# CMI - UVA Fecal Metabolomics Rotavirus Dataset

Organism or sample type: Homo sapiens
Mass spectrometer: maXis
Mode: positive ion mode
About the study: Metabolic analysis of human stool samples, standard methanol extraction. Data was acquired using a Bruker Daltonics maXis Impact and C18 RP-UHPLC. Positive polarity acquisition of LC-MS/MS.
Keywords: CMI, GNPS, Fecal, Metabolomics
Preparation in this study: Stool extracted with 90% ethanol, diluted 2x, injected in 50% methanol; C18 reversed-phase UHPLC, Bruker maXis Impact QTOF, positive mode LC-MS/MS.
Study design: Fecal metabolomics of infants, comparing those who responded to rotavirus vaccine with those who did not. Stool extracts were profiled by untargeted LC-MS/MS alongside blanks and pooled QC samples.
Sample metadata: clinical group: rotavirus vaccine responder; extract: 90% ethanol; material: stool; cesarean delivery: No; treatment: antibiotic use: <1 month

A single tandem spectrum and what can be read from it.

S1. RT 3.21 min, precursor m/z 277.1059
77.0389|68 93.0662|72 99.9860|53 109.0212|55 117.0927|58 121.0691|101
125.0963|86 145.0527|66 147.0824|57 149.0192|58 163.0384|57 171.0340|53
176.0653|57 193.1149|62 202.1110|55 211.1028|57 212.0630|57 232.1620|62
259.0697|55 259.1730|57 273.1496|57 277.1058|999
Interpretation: Ion formula probably C13H18NaO5+. This ion alone may not settle the call.
